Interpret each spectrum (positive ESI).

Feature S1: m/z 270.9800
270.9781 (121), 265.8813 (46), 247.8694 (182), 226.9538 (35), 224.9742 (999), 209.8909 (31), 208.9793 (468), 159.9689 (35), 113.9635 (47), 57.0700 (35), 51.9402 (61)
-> Reads as inorganic or metal-containing ion. Observed at 0.1 min.

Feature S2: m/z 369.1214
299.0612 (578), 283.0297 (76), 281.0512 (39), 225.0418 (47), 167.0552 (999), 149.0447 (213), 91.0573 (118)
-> Reads as siloxane background ion. Observed at 0.2 min.

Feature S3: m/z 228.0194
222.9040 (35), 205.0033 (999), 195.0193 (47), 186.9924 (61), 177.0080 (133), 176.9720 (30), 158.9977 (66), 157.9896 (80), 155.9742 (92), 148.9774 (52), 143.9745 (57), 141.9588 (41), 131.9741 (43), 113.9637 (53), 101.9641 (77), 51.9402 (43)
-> Reads as metal adduct ion. Observed at 0.3 min.

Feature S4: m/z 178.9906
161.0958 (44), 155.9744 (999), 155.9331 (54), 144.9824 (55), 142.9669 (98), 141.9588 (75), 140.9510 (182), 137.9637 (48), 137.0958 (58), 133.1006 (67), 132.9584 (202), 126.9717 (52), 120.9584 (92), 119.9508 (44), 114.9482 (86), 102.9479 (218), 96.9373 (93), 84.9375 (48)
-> Reads as inorganic or metal-containing ion. Observed at 0.3 min.

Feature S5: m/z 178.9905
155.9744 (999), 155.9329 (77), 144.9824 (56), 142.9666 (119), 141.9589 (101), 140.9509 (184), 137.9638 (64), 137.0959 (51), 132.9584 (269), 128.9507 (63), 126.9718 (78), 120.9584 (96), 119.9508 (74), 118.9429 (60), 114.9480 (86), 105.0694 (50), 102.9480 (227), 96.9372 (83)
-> Reads as inorganic or metal-containing ion. Observed at 0.8 min.

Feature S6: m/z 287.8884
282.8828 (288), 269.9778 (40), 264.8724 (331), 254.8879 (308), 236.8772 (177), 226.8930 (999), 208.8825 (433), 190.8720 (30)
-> Reads as inorganic or metal-containing ion. Observed at 0.9 min.

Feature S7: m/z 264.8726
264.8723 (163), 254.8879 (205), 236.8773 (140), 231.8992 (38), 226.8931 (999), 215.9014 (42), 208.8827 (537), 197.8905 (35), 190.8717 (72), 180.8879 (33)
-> Reads as inorganic or metal-containing ion. Observed at 0.9 min.

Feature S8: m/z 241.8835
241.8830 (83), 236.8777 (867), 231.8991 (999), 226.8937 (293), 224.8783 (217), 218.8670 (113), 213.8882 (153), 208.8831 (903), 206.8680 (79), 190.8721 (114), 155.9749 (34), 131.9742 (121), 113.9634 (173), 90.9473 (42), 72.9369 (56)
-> Reads as inorganic or metal-containing ion. Observed at 0.9 min.

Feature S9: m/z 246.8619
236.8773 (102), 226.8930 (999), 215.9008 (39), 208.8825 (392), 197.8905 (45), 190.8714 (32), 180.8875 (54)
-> Reads as inorganic or metal-containing ion. Observed at 0.9 min.

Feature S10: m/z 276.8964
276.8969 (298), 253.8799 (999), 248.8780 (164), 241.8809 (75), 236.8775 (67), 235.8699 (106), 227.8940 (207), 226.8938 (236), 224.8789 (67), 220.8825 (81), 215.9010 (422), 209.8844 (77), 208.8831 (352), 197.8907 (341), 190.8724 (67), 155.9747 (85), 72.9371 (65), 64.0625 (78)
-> Reads as inorganic or metal-containing ion. Observed at 1.0 min.

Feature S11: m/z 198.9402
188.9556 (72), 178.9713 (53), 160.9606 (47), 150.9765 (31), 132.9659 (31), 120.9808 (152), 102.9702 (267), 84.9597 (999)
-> Reads as inorganic or metal-containing ion. Observed at 1.1 min.

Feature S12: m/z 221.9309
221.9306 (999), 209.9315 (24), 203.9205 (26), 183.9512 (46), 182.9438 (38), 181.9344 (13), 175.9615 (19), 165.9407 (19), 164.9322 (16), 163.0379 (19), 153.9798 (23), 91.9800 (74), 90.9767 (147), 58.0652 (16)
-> Reads as inorganic or metal-containing ion. Observed at 1.1 min.

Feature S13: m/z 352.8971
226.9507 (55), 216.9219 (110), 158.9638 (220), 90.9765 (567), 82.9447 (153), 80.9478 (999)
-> Reads as inorganic or metal-containing ion. Observed at 1.1 min.

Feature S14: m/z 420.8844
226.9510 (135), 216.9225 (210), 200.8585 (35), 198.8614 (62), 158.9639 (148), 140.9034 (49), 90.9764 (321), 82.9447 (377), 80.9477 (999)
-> Reads as inorganic or metal-containing ion. Observed at 1.1 min.

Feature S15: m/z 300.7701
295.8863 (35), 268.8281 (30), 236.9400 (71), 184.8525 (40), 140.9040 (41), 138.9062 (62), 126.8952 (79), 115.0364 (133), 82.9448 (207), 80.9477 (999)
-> Reads as inorganic or metal-containing ion. Observed at 1.2 min.

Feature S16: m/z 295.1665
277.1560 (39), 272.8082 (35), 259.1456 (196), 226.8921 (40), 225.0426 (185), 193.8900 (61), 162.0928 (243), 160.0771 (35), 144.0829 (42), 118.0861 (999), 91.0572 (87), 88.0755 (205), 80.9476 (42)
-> Losses from the precursor: 2 H2O to 259.1456. Observed at 1.2 min.

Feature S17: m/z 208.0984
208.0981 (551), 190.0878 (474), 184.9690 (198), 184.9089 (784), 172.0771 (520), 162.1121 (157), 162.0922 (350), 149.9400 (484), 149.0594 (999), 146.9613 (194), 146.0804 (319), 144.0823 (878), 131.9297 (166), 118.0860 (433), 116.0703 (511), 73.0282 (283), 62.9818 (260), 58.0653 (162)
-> Losses from the precursor: H2O to 190.0878, 2 H2O to 172.0771, CH2O2 to 162.0922, CH2O2 + H2O to 144.0823. Observed at 1.2 min.

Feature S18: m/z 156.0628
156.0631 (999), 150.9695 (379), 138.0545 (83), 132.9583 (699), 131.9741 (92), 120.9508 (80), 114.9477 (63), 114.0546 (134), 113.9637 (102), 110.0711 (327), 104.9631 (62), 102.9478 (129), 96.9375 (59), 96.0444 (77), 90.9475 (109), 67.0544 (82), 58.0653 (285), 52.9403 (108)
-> No confident match or formula. Observed at 1.2 min.

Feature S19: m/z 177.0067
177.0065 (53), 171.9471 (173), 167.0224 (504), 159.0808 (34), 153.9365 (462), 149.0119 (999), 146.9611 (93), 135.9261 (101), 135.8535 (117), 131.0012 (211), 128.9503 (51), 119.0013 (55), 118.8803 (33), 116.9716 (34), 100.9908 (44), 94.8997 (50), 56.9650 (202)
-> Reads as metal adduct ion. Observed at 1.2 min.

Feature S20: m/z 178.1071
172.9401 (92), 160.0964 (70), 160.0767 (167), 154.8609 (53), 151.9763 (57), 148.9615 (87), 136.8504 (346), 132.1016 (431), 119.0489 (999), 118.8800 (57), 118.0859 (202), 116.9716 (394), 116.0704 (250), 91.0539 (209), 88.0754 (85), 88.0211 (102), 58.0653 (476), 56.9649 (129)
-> Losses from the precursor: CH2O2 to 132.1016, C2H4O2 to 118.0859. C7H16NO4+; most likely C7H15NO4 as [M+H]+. No structure assigned. Observed at 1.3 min.

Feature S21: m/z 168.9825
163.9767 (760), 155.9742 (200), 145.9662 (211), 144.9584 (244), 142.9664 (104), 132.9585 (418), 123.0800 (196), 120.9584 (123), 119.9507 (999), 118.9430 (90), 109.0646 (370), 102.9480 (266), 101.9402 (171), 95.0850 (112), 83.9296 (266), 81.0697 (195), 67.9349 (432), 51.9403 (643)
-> Reads as inorganic or metal-containing ion. Observed at 1.3 min.

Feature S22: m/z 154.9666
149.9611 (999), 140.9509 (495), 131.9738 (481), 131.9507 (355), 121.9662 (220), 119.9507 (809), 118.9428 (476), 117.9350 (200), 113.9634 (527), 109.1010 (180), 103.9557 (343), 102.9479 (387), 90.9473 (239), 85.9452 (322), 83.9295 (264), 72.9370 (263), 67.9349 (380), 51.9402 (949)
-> Reads as inorganic or metal-containing ion. Observed at 1.4 min.

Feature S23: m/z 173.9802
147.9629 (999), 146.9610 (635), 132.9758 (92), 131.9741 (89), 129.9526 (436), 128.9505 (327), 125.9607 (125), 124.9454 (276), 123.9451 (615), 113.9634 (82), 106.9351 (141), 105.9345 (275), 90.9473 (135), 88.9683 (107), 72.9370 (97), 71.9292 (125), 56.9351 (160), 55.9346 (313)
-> Reads as inorganic or metal-containing ion. Observed at 1.4 min.

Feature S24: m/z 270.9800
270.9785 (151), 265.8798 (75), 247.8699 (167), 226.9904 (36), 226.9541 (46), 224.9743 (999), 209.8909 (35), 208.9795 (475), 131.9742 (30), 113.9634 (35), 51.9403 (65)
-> Reads as inorganic or metal-containing ion. Observed at 1.4 min.

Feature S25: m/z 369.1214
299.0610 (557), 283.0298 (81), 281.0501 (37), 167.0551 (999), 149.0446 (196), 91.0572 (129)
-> Reads as siloxane background ion. Observed at 1.6 min.

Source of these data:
Run type: blank
Method: laboratory 16
Data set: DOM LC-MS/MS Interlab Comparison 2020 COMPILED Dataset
